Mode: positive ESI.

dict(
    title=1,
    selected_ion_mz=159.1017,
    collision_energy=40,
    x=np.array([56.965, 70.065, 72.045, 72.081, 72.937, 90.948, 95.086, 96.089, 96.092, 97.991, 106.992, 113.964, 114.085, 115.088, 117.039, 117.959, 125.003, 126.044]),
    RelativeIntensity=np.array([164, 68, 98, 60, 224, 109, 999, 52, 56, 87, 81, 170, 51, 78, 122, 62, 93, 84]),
    ann=["", "", "", "", "", "", "C7H11+ (CH2O2 + H2O lost)", "", "", "", "", "", "", "", "", "", "", ""]
)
Ion formula probably C8H15O3+. RT 359 s.

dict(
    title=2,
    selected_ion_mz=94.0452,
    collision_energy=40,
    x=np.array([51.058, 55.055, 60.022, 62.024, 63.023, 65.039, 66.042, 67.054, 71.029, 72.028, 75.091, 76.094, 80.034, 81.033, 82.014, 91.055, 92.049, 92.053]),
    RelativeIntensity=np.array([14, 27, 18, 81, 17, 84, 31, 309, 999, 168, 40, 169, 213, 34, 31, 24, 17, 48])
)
No annotation. RT 362 s.

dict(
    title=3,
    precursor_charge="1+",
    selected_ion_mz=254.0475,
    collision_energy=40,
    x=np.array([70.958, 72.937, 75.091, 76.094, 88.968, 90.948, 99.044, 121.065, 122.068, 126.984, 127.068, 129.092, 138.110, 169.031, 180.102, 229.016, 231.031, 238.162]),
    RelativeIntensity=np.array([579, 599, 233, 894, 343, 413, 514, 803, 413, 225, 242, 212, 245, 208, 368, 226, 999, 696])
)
Small ions: 121.065 C8H9O+, 99.044 C5H7O2+. RT 358 s.

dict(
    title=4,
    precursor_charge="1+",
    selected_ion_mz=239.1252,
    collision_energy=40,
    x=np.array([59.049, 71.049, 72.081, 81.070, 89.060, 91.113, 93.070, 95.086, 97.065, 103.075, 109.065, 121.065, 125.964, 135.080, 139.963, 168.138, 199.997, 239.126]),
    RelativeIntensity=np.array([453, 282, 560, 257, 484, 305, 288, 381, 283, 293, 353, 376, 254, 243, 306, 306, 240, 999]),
    ann=["C3H7O+", "C4H7O+", "", "C6H9+", "C4H9O2+", "", "C7H9+", "C7H11+", "C6H9O+", "C5H11O2+", "C7H9O+", "C8H9O+", "", "C9H11O+", "", "", "", "C11H20NaO4+ (precursor)"]
)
Ion formula probably C11H20NaO4+. This spectrum alone may not be enough to confirm it. RT 363 s.

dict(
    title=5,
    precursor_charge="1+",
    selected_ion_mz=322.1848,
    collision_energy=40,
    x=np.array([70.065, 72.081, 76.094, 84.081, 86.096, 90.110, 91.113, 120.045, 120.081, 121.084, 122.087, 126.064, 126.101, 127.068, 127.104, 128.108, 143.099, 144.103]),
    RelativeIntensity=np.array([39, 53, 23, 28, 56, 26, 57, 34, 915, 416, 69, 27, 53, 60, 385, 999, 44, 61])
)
Small ions: 120.081 C8H10N+, 86.096 C5H12N+, 72.081 C4H10N+. Often a marker: 120.081 (phenylalanine immonium); isomers are possible. RT 355 s.

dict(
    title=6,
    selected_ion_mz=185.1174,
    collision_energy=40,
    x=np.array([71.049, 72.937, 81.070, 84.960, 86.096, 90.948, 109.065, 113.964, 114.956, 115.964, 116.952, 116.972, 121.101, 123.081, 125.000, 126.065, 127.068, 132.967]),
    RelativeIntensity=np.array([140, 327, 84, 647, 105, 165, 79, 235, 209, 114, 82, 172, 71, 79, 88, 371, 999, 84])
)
Small ions: 123.081 C8H11O+, 121.101 C9H13+, 109.065 C7H9O+, 81.070 C6H9+, 71.049 C4H7O+. The spectrum may be mixed. RT 361 s.

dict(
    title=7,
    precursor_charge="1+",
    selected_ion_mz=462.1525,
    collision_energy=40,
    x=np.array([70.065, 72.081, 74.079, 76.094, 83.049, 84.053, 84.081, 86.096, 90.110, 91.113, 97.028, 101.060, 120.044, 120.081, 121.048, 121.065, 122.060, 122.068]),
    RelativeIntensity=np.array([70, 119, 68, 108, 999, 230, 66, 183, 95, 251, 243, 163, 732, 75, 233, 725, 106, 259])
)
Small ions: 122.060 C7H8NO+, 121.065 C8H9O+, 120.081 C8H10N+, 101.060 C5H9O2+, 97.028 C5H5O2+, 86.096 C5H12N+, 84.081 C5H10N+, 83.049 C5H7O+, 72.081 C4H10N+, 70.065 C4H8N+. Often a marker: 86.096 (leucine or isoleucine immonium); isomers are possible. RT 360 s.

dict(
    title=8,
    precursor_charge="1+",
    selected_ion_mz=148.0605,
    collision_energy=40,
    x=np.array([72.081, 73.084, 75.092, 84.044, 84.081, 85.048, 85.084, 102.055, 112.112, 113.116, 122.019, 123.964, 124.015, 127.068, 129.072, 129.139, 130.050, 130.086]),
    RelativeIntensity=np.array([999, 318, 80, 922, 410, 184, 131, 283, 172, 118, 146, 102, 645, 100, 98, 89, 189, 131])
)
Mass differences fit H2O to 130.050, CH2O2 to 102.055, CH2O2 + H2O to 84.044. Small ions: 130.050 C5H8NO3+, 102.055 C4H8NO2+, 84.044 C4H6NO+, 72.081 C4H10N+. Often a marker: 84.044 (glutamate or glutamine fragment); isomers are possible. RT 362 s.

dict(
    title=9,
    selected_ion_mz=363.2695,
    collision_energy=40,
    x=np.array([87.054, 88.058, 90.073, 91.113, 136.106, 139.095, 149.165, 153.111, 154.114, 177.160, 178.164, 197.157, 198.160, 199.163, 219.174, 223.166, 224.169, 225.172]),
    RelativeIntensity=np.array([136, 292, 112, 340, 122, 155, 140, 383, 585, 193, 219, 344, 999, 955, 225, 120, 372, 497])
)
Not annotated. RT 356 s.

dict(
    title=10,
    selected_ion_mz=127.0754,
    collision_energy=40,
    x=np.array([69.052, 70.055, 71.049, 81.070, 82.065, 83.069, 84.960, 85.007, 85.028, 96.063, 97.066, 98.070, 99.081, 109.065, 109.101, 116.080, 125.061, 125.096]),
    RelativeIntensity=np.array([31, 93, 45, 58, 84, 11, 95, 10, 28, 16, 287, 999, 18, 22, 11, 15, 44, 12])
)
Small ions: 82.065 C5H8N+, 81.070 C6H9+. The spectrum may be mixed. RT 360 s.

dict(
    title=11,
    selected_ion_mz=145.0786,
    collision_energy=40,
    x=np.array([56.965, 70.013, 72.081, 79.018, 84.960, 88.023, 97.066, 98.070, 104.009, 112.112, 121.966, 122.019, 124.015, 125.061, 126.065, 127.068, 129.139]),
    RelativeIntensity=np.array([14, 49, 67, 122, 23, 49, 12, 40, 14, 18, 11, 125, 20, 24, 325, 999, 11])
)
Mass differences fit H2O to 127.068. Small ions: 72.081 C4H10N+. RT 361 s.

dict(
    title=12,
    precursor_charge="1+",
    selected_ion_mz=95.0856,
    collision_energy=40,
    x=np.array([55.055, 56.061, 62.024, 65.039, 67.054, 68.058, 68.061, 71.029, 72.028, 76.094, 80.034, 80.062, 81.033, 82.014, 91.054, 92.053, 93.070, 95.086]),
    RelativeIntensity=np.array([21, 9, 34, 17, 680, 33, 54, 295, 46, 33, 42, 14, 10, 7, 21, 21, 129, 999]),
    ann=["", "", "", "", "C5H7+ (C2H4 lost)", "", "", "", "", "", "", "", "", "", "", "", "", "C7H11+ (precursor)"]
)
Ion formula probably C7H11+. RT 357 s.

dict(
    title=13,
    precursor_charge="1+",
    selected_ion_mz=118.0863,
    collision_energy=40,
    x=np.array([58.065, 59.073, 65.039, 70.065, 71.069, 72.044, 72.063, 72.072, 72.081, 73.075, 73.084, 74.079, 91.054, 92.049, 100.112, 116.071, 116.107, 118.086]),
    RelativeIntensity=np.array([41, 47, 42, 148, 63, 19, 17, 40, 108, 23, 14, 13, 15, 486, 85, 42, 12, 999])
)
Composition C5H12NO2+; not identified further. RT 357 s.

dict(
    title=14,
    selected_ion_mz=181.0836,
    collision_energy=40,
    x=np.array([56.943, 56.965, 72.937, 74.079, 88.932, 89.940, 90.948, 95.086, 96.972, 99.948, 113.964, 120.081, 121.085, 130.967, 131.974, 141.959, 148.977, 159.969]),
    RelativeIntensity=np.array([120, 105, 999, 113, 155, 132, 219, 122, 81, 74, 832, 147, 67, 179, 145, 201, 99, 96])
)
Small ions: 95.086 C7H11+. The spectrum may be mixed. RT 358 s.

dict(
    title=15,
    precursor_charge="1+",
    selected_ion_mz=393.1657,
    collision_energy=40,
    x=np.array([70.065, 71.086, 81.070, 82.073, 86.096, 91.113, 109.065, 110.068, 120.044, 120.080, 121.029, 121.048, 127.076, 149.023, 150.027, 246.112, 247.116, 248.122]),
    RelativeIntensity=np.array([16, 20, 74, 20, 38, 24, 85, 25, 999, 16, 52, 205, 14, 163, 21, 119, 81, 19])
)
Small ions: 109.065 C7H9O+, 81.070 C6H9+. RT 359 s.

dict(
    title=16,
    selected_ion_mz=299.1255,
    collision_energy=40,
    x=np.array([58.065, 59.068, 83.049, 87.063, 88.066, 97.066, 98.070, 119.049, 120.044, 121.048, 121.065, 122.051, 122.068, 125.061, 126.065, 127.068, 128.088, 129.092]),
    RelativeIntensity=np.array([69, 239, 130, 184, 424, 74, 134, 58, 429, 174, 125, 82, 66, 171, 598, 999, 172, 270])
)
Small ions: 121.065 C8H9O+, 83.049 C5H7O+. The spectrum may be mixed. RT 359 s.

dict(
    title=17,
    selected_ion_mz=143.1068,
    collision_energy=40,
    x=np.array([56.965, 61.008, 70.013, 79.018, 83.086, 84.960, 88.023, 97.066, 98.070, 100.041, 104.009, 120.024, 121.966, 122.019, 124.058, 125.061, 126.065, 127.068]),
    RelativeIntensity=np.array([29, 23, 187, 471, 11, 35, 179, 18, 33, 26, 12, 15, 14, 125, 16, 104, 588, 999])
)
Ion formula probably C8H15O2+. This spectrum alone may not be enough to confirm it. Much of the strong signal is not assigned to this ion. RT 361 s.

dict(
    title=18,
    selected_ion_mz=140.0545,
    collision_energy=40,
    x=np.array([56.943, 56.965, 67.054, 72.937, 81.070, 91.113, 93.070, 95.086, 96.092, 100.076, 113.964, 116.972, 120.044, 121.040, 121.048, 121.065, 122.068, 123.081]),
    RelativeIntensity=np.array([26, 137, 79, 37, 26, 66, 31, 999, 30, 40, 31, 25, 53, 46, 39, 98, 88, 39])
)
Small ions: 67.054 C5H7+. RT 358 s.

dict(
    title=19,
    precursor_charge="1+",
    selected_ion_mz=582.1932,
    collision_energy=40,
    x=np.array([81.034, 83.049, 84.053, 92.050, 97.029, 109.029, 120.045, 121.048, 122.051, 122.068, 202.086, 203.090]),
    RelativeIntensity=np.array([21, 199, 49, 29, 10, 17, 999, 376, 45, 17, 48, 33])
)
Small ions: 83.049 C5H7O+. RT 360 s.

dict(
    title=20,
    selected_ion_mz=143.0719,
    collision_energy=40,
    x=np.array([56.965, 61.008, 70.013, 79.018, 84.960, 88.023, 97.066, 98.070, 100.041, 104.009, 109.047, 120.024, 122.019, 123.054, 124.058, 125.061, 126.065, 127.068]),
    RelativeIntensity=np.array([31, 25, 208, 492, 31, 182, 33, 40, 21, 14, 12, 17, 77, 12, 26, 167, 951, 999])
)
Not annotated. The spectrum may be mixed. RT 362 s.

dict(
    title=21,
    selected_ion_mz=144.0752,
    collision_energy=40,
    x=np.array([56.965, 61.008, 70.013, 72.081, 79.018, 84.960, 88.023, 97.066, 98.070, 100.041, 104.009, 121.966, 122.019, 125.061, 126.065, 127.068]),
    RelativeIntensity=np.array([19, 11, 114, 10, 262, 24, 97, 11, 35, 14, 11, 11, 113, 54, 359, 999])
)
Mass differences fit H2O to 126.065. RT 361 s.

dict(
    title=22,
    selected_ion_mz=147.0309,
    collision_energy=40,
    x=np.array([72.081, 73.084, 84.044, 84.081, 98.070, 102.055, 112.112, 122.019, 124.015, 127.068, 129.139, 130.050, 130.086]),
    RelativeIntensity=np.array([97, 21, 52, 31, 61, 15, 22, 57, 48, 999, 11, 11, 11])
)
Small ions: 84.044 C4H6NO+. The spectrum may be mixed. RT 362 s.

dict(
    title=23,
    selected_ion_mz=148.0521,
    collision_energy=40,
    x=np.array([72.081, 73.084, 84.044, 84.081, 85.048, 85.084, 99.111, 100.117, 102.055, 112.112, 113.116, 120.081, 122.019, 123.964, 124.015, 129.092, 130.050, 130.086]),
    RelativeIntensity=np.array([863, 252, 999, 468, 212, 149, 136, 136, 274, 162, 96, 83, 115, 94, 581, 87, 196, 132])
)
Small ions: 84.081 C5H10N+, 84.044 C4H6NO+, 72.081 C4H10N+. Often a marker: 84.081 (lysine or pipecolate immonium), 84.044 (glutamate or glutamine fragment); isomers are possible. The spectrum may be mixed. RT 356 s.

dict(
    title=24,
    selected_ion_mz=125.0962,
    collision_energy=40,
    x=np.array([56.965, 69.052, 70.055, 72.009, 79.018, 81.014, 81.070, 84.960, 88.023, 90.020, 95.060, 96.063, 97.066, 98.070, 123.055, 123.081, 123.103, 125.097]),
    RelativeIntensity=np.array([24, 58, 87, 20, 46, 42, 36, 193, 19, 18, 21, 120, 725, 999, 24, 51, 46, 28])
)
Ion formula probably C8H13O+. This scan alone may not settle the call. Much of the strong signal is not assigned to this ion. The spectrum may be mixed. RT 361 s.

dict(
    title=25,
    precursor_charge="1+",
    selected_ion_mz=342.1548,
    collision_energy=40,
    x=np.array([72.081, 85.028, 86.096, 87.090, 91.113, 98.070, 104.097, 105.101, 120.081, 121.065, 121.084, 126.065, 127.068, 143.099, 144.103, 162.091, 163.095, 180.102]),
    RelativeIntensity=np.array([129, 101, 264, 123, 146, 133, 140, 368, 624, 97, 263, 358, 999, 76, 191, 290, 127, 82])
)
Mass differences fit C6H12O6 to 162.091. Small ions: 121.065 C8H9O+, 120.081 C8H10N+, 86.096 C5H12N+, 85.028 C4H5O2+, 72.081 C4H10N+. Often a marker: 120.081 (phenylalanine immonium), 86.096 (leucine or isoleucine immonium); isomers are possible. RT 357 s.

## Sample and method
Sample origin: Caenorhabditis elegans
Treatment: heat shock
Method: positive mode
Extract: Unfractionated
Study: Heatshock response of C. elegans using IROA (II)
Accession: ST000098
